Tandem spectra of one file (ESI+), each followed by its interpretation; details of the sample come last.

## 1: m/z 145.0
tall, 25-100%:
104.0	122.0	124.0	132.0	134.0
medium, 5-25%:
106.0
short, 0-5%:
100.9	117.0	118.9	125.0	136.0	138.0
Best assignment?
Reads as inorganic or metal-containing ion. Retention 18.5 min.

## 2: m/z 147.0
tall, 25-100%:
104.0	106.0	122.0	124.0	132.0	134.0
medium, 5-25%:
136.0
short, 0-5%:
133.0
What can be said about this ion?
Reads as inorganic or metal-containing ion. Retention 18.3 min.

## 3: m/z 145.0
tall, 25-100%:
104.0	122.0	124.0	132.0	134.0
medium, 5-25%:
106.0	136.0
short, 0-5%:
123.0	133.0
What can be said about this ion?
Reads as inorganic or metal-containing ion. Retention 18.1 min.

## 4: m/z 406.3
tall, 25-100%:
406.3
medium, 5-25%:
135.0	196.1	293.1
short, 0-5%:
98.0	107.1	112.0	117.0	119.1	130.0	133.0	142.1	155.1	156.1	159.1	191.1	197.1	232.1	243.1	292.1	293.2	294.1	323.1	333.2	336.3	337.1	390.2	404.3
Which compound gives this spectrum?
Tentative composition C30H32N+. Retention 18.4 min.

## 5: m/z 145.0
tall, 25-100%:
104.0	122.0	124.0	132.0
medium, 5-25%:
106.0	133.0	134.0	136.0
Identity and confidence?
Reads as inorganic or metal-containing ion. Retention 18.2 min.

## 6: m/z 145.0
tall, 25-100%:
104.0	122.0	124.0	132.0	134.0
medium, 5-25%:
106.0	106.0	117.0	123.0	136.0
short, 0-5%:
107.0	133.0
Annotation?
Reads as inorganic or metal-containing ion. Retention 17.9 min.

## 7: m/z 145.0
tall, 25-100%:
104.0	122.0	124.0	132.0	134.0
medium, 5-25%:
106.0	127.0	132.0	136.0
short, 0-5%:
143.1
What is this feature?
Reads as inorganic or metal-containing ion. Retention 18.1 min.

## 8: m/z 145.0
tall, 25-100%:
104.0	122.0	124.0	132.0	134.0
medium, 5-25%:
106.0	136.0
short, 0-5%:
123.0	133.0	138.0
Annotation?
Reads as inorganic or metal-containing ion. Retention 18.6 min.

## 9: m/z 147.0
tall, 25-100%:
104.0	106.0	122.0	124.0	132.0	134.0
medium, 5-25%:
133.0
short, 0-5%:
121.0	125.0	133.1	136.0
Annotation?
Reads as inorganic or metal-containing ion. Retention 18.0 min.

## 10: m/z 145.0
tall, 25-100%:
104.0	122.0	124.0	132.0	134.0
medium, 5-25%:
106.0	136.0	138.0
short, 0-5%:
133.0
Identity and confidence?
Reads as inorganic or metal-containing ion. Retention 17.6 min.

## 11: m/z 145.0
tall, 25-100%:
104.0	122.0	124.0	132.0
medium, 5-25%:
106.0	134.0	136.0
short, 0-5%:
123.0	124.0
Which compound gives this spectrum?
Reads as inorganic or metal-containing ion. Retention 17.7 min.

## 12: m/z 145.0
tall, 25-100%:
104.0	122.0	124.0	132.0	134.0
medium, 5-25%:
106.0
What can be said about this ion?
Reads as inorganic or metal-containing ion. Retention 18.6 min.

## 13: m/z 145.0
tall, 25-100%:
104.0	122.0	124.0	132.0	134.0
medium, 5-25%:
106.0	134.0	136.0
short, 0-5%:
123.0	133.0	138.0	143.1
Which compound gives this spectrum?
Reads as inorganic or metal-containing ion. Retention 17.7 min.

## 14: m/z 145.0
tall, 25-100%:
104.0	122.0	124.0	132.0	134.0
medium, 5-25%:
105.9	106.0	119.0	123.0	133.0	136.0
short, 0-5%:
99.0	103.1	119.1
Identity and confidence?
Reads as inorganic or metal-containing ion. This scan alone may not settle the call. Retention 18.3 min.

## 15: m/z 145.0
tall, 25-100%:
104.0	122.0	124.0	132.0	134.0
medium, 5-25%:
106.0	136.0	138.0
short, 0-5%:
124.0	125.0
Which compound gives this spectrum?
Reads as inorganic or metal-containing ion. Retention 18.2 min.

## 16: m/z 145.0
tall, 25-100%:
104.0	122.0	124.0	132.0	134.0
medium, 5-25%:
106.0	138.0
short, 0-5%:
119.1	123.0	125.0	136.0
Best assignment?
Reads as inorganic or metal-containing ion. Retention 17.7 min.

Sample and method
Acquired on: compact
Preparation in this study: Cultures grown on Cheese Curd Agar, extracted with acetonitrile, analysed by LC-MS/MS on a Bruker compact instrument.
Sample: extract: acetonitrile; medium: Cheese Curd Agar; run type: medium control; method: LC-MS/MS, Bruker compact
Title: 20200304 WT laeA P.solitum extracts
Keywords: fungi, laeA
